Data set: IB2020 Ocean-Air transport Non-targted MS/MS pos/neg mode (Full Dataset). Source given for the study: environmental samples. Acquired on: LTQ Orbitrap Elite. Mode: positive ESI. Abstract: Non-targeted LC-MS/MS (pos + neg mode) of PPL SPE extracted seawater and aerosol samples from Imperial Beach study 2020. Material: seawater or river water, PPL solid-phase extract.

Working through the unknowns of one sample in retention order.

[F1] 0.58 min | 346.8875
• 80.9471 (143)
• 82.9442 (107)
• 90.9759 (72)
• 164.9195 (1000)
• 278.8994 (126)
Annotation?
Likely inorganic or metal-containing ion.

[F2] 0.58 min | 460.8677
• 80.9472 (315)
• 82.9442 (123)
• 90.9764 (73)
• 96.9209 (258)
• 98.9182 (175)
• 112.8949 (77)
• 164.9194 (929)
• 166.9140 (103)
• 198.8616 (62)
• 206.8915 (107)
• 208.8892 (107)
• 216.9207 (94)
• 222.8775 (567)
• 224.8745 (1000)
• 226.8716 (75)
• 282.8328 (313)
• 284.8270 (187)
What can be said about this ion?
Likely inorganic or metal-containing ion.

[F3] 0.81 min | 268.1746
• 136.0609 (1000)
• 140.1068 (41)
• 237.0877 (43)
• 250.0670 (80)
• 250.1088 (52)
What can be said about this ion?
Tentative composition C11H26NO6+. The call may need more than this one scan.

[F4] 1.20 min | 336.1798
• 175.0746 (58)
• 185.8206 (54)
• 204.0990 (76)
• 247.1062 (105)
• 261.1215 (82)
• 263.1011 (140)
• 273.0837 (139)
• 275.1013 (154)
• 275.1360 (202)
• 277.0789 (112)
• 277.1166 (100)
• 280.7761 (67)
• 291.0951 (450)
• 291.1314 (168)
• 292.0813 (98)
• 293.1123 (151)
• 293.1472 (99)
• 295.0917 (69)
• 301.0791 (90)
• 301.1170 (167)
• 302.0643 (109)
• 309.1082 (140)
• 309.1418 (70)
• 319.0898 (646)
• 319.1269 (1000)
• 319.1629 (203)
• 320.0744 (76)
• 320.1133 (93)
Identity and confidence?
Tentative composition C18H26NO5+. The call may need more than this one scan. Some main peaks are unassigned, so the spectrum may be mixed.

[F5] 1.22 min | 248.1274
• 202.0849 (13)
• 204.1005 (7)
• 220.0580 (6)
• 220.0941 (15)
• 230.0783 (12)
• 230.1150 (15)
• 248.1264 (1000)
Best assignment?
The ion is C14H18NO3+.

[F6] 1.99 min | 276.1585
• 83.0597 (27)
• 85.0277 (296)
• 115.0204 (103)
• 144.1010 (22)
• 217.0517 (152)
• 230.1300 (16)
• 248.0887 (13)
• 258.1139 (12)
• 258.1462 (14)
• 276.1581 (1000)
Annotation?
Tentative composition C16H22NO3+.
Peak formulas, by exact mass: m/z 85.0277 C4H5O2+; m/z 144.1010 C7H14NO2+; m/z 258.1462 C16H20NO2+ (H2O lost); m/z 276.1581 C16H22NO3+ precursor

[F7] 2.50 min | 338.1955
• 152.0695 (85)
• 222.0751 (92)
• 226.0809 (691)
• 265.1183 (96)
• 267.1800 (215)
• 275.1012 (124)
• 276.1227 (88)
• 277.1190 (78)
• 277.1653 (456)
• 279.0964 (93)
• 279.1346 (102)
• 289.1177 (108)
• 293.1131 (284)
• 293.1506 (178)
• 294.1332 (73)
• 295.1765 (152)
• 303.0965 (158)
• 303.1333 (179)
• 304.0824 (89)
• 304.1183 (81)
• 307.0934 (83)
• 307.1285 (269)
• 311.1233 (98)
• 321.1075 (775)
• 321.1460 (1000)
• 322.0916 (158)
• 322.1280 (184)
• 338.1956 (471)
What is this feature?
Tentative composition C18H28NO5+. Another ion of the same compound would help confirm this. Some main peaks are unassigned, so the spectrum may be mixed.

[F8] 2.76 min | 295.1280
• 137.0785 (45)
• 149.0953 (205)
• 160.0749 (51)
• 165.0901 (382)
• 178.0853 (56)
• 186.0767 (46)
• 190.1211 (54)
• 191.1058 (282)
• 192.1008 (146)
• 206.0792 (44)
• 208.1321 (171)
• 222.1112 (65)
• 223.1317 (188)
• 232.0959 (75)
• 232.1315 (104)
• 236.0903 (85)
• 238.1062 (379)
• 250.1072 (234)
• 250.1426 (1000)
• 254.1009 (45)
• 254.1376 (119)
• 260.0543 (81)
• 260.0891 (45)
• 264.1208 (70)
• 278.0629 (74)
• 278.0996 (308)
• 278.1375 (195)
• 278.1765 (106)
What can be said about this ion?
Tentative composition C14H19N2O5+.
Peak formulas, by exact mass: m/z 149.0953 C10H13O+; m/z 160.0749 C10H10NO+; m/z 165.0901 C10H13O2+; m/z 178.0853 C10H12NO2+; m/z 190.1211 C12H16NO+; m/z 191.1058 C12H15O2+; m/z 192.1008 C11H14NO2+; m/z 206.0792 C11H12NO3+ (C3H7NO2 lost); m/z 208.1321 C12H18NO2+ (C2HNO3 lost); m/z 222.1112 C12H16NO3+ (C2H3NO2 lost); m/z 223.1317 C13H19O3+ (CN2O2 lost); m/z 232.0959 C13H14NO3+ (CH5NO2 lost); m/z 236.0903 C12H14NO4+ (C2H5NO lost); m/z 238.1062 C12H16NO4+ (C2H3NO lost); m/z 254.1009 C12H16NO5+ (C2H3N lost); m/z 260.0891 C14H14NO4+ (H2O + NH3 lost); m/z 278.0996 C14H16NO5+ (NH3 lost)

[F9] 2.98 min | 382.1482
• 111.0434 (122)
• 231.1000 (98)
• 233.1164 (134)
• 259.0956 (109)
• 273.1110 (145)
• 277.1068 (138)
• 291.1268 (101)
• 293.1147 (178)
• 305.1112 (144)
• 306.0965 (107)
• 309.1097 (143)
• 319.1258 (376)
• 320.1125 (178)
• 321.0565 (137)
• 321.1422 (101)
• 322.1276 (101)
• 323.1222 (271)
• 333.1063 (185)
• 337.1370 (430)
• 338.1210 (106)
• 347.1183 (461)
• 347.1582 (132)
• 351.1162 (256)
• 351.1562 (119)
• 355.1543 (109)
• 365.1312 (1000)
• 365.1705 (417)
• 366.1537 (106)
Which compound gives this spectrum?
Likely metal adduct ion.

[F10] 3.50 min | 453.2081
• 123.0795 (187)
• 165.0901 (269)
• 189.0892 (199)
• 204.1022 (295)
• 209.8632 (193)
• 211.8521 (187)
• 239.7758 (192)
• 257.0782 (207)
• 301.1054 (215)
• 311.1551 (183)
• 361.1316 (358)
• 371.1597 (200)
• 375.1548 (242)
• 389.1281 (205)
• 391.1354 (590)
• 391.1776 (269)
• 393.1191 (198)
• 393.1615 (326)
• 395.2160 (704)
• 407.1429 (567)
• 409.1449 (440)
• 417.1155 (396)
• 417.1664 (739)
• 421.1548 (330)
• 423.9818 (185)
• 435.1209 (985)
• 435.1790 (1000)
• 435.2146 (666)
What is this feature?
Tentative composition C18H38KO10+. Another ion of the same compound would help confirm this.

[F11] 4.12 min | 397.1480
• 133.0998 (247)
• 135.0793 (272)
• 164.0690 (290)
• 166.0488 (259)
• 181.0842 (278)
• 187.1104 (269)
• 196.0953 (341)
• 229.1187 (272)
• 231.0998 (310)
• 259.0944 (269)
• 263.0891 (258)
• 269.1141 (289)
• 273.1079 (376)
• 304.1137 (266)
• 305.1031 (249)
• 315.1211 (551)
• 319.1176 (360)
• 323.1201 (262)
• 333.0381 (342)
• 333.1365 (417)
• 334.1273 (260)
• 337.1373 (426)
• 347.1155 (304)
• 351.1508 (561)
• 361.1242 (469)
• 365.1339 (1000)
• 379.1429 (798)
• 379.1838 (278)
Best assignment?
Tentative composition C19H25O9+.

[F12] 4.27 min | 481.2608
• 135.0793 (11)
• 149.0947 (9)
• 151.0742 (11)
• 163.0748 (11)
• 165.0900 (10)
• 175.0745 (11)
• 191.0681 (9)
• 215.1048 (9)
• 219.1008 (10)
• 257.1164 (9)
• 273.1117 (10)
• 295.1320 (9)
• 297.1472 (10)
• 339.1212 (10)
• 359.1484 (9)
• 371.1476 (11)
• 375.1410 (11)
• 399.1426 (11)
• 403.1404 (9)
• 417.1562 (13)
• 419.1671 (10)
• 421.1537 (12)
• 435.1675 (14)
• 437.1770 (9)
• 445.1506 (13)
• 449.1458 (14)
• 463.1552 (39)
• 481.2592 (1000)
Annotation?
Tentative composition C20H42NaO11+. Another ion of the same compound would help confirm this.

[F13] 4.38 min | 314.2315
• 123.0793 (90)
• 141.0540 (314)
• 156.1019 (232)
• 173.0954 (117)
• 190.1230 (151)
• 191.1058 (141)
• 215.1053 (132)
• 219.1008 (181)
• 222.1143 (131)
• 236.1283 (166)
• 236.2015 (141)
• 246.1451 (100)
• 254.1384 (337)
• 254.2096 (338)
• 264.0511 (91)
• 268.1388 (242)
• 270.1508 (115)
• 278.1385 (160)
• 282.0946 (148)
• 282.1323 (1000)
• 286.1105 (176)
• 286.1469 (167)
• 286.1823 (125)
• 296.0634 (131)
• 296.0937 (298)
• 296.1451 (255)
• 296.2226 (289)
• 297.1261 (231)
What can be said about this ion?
Mass differences fit C2H4O2 to 254.2096. By mass alone: 141.0540 C7H9O3+, 123.0793 C8H11O+. No formula scored well. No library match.

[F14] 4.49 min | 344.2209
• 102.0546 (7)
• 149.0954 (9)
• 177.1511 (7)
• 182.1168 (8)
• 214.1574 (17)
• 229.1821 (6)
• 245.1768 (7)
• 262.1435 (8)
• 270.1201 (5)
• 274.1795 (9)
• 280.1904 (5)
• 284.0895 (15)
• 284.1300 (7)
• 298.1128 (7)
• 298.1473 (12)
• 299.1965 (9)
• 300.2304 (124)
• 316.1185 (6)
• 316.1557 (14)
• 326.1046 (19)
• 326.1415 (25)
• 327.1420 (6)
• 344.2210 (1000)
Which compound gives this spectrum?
Tentative composition C21H30NO3+.
Peak formulas, by exact mass: m/z 102.0546 C4H8NO2+; m/z 149.0954 C10H13O+; m/z 182.1168 C10H16NO2+; m/z 214.1574 C15H20N+; m/z 300.2304 C20H30NO+ (CO2 lost); m/z 344.2210 C21H30NO3+ precursor

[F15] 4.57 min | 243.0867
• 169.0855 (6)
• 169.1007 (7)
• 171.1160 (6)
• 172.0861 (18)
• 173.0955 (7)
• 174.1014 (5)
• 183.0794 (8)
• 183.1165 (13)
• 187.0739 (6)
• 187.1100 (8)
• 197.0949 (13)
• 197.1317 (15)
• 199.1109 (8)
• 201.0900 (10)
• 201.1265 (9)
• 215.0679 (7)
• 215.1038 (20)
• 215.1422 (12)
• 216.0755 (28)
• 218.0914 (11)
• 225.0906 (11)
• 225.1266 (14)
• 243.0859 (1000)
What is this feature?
The ion is C12H11N4O2+. This scan alone may not settle the call.
